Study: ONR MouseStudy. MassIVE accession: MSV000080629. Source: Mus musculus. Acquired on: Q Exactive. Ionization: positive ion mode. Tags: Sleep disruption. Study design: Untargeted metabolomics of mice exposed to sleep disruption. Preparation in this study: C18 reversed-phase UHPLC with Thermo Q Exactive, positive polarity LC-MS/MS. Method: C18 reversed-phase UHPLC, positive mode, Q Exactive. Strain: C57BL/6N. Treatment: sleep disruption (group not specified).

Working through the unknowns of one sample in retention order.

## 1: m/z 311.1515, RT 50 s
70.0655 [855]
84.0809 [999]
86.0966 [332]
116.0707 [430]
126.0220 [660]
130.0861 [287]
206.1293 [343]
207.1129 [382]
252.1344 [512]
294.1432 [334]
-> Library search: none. Formula: undetermined. Small ions: 116.0707 C5H10NO2+, 86.0966 C5H12N+, 84.0809 C5H10N+, 70.0655 C4H8N+. Often a marker: 86.0966 (leucine or isoleucine immonium), 84.0809 (lysine or pipecolate immonium), 70.0655 (proline immonium); isomers are possible.

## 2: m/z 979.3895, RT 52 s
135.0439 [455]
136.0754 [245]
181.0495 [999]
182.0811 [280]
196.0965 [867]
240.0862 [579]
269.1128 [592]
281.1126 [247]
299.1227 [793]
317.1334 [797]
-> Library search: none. Formula: undetermined.

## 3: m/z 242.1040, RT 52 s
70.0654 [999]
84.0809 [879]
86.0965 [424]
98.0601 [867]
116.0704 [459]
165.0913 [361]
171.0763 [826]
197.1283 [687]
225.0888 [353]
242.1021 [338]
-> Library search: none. Formula: undetermined. Small ions: 116.0704 C5H10NO2+, 98.0601 C5H8NO+, 86.0965 C5H12N+, 84.0809 C5H10N+, 70.0654 C4H8N+. Often a marker: 86.0965 (leucine or isoleucine immonium), 84.0809 (lysine or pipecolate immonium), 70.0654 (proline immonium); isomers are possible.

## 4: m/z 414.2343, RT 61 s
70.0654 [999] C4H8N+
72.0811 [484] C4H10N+
84.0809 [887] C5H10N+
86.0965 [466] C5H12N+
111.0439 [177] C6H7O2+
114.0662 [219] C4H8N3O+
116.0707 [535] C5H10NO2+
130.0860 [370] C6H12NO2+
187.1073 [254] C8H15N2O3+
213.1233 [249] C10H17N2O3+
-> C18H32N5O6+; most likely C18H31N5O6 as [M+H]+. No structure assigned. This scan alone may not settle the call.

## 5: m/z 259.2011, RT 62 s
70.0655 [77] C4H8N+
84.0809 [474] C5H10N+
86.0966 [109] C5H12N+ from *NCCCCC
116.0707 [80] C5H10NO2+
130.0863 [169] C6H12NO2+
154.1591 [110] C10H20N+
199.1801 [104] C11H23N2O+
217.1909 [83] C11H25N2O2+
224.0912 [76]
259.2013 [999] C13H27N2O3+ (precursor)
-> [M+H]+ of C13H26N2O3, probably 2-acetamido-6-(pentylamino)hexanoic acid, CCCCCNCCCCC(NC(C)=O)C(=O)O.
Structure candidates for C13H26N2O3 [M+H]+, most likely first: 2-acetamido-6-(pentylamino)hexanoic acid, CCCCCNCCCCC(NC(C)=O)C(=O)O: 0.71 | other: 0.29

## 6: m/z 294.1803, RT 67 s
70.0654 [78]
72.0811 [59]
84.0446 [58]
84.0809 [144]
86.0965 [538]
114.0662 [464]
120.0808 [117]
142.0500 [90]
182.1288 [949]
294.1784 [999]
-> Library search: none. Candidate ion formulas, none certain: C15H24N3O3+ (91% of fragment height). If C15H24N3O3+: main product ions: 182.1288 C9H16N3O+, 142.0500 C6H8NO3+, 120.0808 C8H10N+, 114.0662 C4H8N3O+, 86.0965 C5H12N+, 84.0809 C5H10N+, 84.0446 C4H6NO+, 72.0811 C4H10N+, 70.0654 C4H8N+.

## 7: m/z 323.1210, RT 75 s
60.0561 [652]
70.0654 [719] C4H8N+
84.0809 [999] C5H10N+
86.0965 [464] C5H12N+
95.0493 [526] C6H7O+
111.0441 [627] C6H7O2+
116.0707 [452] C5H10NO2+
120.0806 [352] C8H10N+
195.0758 [400] C9H11N2O3+
323.1214 [743] C13H20N2NaO6+ (precursor)
-> Best ion formula, uncertain: C13H20N2NaO6+. This ion alone may not settle the call.

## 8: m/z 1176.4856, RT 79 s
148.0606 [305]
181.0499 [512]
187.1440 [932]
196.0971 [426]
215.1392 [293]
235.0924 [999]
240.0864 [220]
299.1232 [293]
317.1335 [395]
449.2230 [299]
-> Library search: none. Formula: undetermined.

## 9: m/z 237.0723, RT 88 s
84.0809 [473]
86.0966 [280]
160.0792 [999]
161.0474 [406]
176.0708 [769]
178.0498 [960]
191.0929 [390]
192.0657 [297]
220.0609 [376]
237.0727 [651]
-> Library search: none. Formula: undetermined.

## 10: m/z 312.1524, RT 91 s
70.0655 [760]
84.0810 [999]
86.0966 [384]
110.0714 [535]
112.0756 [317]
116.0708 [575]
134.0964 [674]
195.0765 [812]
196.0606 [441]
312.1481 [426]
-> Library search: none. Formula: undetermined. Small ions: 134.0964 C9H12N+, 116.0708 C5H10NO2+, 86.0966 C5H12N+, 84.0810 C5H10N+, 70.0655 C4H8N+. Often a marker: 86.0966 (leucine or isoleucine immonium), 84.0810 (lysine or pipecolate immonium), 70.0655 (proline immonium); isomers are possible.

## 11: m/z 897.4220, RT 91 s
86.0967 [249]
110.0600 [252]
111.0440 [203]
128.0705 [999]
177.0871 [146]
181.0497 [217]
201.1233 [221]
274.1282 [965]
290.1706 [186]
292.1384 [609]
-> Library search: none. Formula: undetermined. Small ions: 111.0440 C6H7O2+, 86.0967 C5H12N+. Often a marker: 86.0967 (leucine or isoleucine immonium); isomers are possible.

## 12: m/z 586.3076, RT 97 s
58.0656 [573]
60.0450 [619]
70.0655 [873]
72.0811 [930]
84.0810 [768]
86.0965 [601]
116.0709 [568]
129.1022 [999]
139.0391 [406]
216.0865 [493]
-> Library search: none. Formula: undetermined. Small ions: 139.0391 C7H7O3+, 116.0709 C5H10NO2+, 86.0965 C5H12N+, 84.0810 C5H10N+, 72.0811 C4H10N+, 70.0655 C4H8N+, 60.0450 C2H6NO+, 58.0656 C3H8N+. Often a marker: 86.0965 (leucine or isoleucine immonium), 84.0810 (lysine or pipecolate immonium), 70.0655 (proline immonium); isomers are possible.

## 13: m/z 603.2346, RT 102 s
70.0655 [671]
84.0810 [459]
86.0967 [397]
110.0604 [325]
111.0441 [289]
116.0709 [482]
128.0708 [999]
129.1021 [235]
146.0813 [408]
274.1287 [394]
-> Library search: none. Candidate ion formulas, none certain: C21H39N4O16+ (100% of fragment height). Small ions: 146.0813 C6H12NO3+, 128.0708 C6H10NO2+, 116.0709 C5H10NO2+, 111.0441 C6H7O2+, 110.0604 C6H8NO+, 86.0967 C5H12N+, 84.0810 C5H10N+, 70.0655 C4H8N+. Often a marker: 86.0967 (leucine or isoleucine immonium), 84.0810 (lysine or pipecolate immonium), 70.0655 (proline immonium); isomers are possible.

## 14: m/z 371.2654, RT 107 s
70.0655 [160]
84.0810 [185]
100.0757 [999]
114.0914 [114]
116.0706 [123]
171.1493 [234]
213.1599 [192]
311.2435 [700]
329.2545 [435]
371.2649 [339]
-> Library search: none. Candidate ion formulas, none certain: C18H35N4O4+ (86% of fragment height). The first would be C18H34N4O4 as [M+H]+. If C18H35N4O4+: fragment formulas: 329.2545 C16H33N4O3+, 311.2435 C16H31N4O2+, 213.1599 C11H21N2O2+, 171.1493 C9H19N2O+, 116.0706 C5H10NO2+, 114.0914 C6H12NO+, 100.0757 C5H10NO+, 84.0810 C5H10N+, 70.0655 C4H8N+. Mass differences fit C2H2O to 329.2545, C2H4O2 to 311.2435.

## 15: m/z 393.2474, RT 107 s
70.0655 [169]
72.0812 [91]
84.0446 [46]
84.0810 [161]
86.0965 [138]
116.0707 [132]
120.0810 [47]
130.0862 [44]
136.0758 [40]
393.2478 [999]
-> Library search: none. Formula: undetermined. Small ions: 136.0758 C8H10NO+, 120.0810 C8H10N+, 116.0707 C5H10NO2+, 86.0965 C5H12N+, 84.0810 C5H10N+, 84.0446 C4H6NO+, 72.0812 C4H10N+, 70.0655 C4H8N+. Often a marker: 136.0758 (tyrosine immonium), 120.0810 (phenylalanine immonium), 86.0965 (leucine or isoleucine immonium); isomers are possible.

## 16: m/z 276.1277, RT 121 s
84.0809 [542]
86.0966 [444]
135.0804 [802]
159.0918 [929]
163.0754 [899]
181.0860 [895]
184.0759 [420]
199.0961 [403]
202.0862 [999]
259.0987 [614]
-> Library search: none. Formula: undetermined. Small ions: 159.0918 C10H11N2+, 86.0966 C5H12N+, 84.0809 C5H10N+. Often a marker: 159.0918 (tryptophan immonium), 84.0809 (lysine or pipecolate immonium); isomers are possible.

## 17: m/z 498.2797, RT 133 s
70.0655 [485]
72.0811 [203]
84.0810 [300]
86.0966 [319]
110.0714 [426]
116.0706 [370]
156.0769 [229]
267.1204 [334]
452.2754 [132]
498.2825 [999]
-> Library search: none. Candidate ion formulas, none certain: C24H40N3O8+ (97% of fragment height); C28H40N3O3S+ (97% of fragment height). The first would be C24H39N3O8 as [M+H]+. If C24H40N3O8+: main product ions: 452.2754 C23H38N3O6+, 156.0769 C6H10N3O2+, 116.0706 C5H10NO2+, 110.0714 C5H8N3+, 86.0966 C5H12N+, 84.0810 C5H10N+, 72.0811 C4H10N+, 70.0655 C4H8N+. Mass differences fit CH2O2 to 452.2754.

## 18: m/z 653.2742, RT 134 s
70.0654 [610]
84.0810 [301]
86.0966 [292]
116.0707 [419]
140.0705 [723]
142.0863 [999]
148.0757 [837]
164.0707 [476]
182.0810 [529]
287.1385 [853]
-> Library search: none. Formula: undetermined. Small ions: 142.0863 C7H12NO2+, 116.0707 C5H10NO2+, 86.0966 C5H12N+, 84.0810 C5H10N+, 70.0654 C4H8N+. Often a marker: 86.0966 (leucine or isoleucine immonium), 84.0810 (lysine or pipecolate immonium), 70.0654 (proline immonium); isomers are possible.

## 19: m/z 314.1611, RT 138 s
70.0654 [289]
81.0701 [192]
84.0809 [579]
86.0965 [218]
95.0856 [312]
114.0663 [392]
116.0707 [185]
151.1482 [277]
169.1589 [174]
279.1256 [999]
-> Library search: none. Formula: undetermined. Small ions: 169.1589 C11H21O+, 151.1482 C11H19+, 116.0707 C5H10NO2+, 95.0856 C7H11+, 86.0965 C5H12N+, 84.0809 C5H10N+, 81.0701 C6H9+, 70.0654 C4H8N+. Often a marker: 86.0965 (leucine or isoleucine immonium), 84.0809 (lysine or pipecolate immonium), 70.0654 (proline immonium); isomers are possible.

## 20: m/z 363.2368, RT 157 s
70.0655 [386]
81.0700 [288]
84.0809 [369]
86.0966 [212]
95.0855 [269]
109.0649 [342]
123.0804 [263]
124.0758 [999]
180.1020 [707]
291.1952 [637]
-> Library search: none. Formula: undetermined. Small ions: 124.0758 C7H10NO+, 123.0804 C8H11O+, 109.0649 C7H9O+, 95.0855 C7H11+, 86.0966 C5H12N+, 84.0809 C5H10N+, 81.0700 C6H9+, 70.0655 C4H8N+. Often a marker: 86.0966 (leucine or isoleucine immonium), 84.0809 (lysine or pipecolate immonium), 70.0655 (proline immonium); isomers are possible.

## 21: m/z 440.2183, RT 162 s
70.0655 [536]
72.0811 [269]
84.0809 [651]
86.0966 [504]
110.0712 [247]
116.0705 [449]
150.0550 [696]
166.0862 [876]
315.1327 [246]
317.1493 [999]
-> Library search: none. Candidate ion formulas, none certain: C24H30N3O5+ (97% of fragment height). The first would be C24H29N3O5 as [M+H]+. If C24H30N3O5+: fragment formulas: 317.1493 C17H21N2O4+, 315.1327 C17H19N2O4+, 166.0862 C9H12NO2+, 150.0550 C8H8NO2+, 116.0705 C5H10NO2+, 110.0712 C5H8N3+, 86.0966 C5H12N+, 84.0809 C5H10N+, 72.0811 C4H10N+, 70.0655 C4H8N+.

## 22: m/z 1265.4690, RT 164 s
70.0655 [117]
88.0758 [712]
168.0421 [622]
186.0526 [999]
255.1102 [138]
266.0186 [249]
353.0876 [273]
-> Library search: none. Formula: undetermined. Small ions: 88.0758 C4H10NO+, 70.0655 C4H8N+.

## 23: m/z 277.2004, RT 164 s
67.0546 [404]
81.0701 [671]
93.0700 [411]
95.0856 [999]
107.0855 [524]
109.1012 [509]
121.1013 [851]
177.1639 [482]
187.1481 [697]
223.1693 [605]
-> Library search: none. Formula: undetermined. Mass differences fit 3 H2O to 223.1693. Small ions: 109.1012 C8H13+, 107.0855 C8H11+, 95.0856 C7H11+, 93.0700 C7H9+, 81.0701 C6H9+, 67.0546 C5H7+.

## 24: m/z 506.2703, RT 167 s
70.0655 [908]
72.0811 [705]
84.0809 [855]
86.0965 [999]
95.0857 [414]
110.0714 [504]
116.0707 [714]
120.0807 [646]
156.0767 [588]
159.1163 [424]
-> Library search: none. Candidate ion formulas, none certain: C22H40N3O10+ (100% of fragment height). Small ions: 159.1163 C12H15+, 156.0767 C6H10N3O2+, 120.0807 C8H10N+, 116.0707 C5H10NO2+, 95.0857 C7H11+, 86.0965 C5H12N+, 84.0809 C5H10N+, 72.0811 C4H10N+, 70.0655 C4H8N+. Often a marker: 120.0807 (phenylalanine immonium), 86.0965 (leucine or isoleucine immonium), 84.0809 (lysine or pipecolate immonium); isomers are possible.

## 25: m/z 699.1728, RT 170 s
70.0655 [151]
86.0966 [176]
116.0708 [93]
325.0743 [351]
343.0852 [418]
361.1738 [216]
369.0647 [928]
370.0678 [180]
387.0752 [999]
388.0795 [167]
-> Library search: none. Formula: undetermined. Small ions: 116.0708 C5H10NO2+, 86.0966 C5H12N+, 70.0655 C4H8N+. Often a marker: 86.0966 (leucine or isoleucine immonium), 70.0655 (proline immonium); isomers are possible.

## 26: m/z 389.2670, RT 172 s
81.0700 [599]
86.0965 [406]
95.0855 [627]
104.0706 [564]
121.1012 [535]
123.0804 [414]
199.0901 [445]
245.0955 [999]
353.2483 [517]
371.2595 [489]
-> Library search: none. Formula: undetermined. Small ions: 123.0804 C8H11O+, 104.0706 C4H10NO2+, 95.0855 C7H11+, 86.0965 C5H12N+, 81.0700 C6H9+. Often a marker: 86.0965 (leucine or isoleucine immonium); isomers are possible.

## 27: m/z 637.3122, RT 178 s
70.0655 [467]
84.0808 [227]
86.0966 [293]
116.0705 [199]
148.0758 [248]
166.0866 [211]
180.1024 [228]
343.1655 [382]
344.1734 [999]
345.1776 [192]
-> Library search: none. Candidate ion formulas, none certain: C35H45N2O9+ (96% of fragment height). Small ions: 116.0705 C5H10NO2+, 86.0966 C5H12N+, 84.0808 C5H10N+, 70.0655 C4H8N+. Often a marker: 86.0966 (leucine or isoleucine immonium), 84.0808 (lysine or pipecolate immonium), 70.0655 (proline immonium); isomers are possible.

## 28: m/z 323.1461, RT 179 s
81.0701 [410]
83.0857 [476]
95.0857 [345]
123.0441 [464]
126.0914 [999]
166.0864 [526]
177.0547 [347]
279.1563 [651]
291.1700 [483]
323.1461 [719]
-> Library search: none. Formula: undetermined. Mass differences fit CO2 to 279.1563. Small ions: 126.0914 C7H12NO+, 123.0441 C7H7O2+, 95.0857 C7H11+, 83.0857 C6H11+, 81.0701 C6H9+.

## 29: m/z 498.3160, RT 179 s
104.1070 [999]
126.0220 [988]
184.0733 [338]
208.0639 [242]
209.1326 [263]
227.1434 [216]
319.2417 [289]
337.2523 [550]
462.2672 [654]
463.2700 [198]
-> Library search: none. Formula: undetermined. Small ions: 104.1070 C5H14NO+. Often a marker: 104.1070 (choline); isomers are possible.

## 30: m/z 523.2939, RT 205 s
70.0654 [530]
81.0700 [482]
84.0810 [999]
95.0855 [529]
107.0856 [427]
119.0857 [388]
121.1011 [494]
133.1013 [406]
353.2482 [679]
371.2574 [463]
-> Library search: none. Formula: undetermined. Small ions: 119.0857 C9H11+, 107.0856 C8H11+, 95.0855 C7H11+, 84.0810 C5H10N+, 81.0700 C6H9+, 70.0654 C4H8N+. Often a marker: 84.0810 (lysine or pipecolate immonium), 70.0654 (proline immonium); isomers are possible.

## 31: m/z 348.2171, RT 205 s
81.0700 [371] C6H9+
95.0856 [317] C7H11+
107.0855 [277] C8H11+
109.1010 [260] C8H13+
211.1120 [201]
219.1745 [221] C15H23O+
267.1740 [999] C19H23O+
268.1769 [213]
285.1844 [379] C19H25O2+
331.1904 [652] C20H27O4+
-> C20H30NO4+; most likely C20H26O4 as [M+NH4]+. No structure assigned. This scan alone may not settle the call.
Structure candidates for C20H26O4 [M+NH4]+, most likely first: 15-Hydroxy-7-oxodehydroabietic acid, CC(C)(O)c1ccc2c(c1)C(=O)CC1C(C)(C(=O)O)CCCC21C: 0.10 | C=C1C(=O)C23CCC4C(C)(C(=O)O)CCCC4(C)C2=CCC1(O)C3: 0.04 | C=C1C(=O)C23CCC4C5(C)CCCC4(OC5=O)C2(C)CCC1(O)C3: 0.03 | other: 0.83

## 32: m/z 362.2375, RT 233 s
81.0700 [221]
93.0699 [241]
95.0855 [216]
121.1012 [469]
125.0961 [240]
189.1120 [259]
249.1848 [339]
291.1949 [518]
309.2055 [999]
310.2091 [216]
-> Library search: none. Candidate ion formulas, none certain: C18H36NO4S+ (70% of fragment height). Small ions: 125.0961 C8H13O+, 95.0855 C7H11+, 93.0699 C7H9+, 81.0700 C6H9+.

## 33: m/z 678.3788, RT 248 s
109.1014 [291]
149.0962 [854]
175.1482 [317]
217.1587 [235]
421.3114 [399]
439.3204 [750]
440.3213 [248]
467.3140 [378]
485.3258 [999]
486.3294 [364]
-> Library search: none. Candidate ion formulas, none certain: C43H52NO6+ (95% of fragment height). Small ions: 149.0962 C10H13O+, 109.1014 C8H13+.

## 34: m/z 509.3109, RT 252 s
81.0701 [276] C6H9+
93.0700 [298] C7H9+
95.0856 [339] C7H11+
107.0855 [325] C8H11+
109.1012 [342] C8H13+
121.1012 [244]
133.1012 [271]
149.0962 [999] C10H13O+
185.0422 [315] C6H10NaO5+
347.2557 [948] C20H36NaO3+
-> C26H46NaO8+; most likely C26H46O8 as [M+Na]+. No structure assigned. This scan alone may not settle the call.
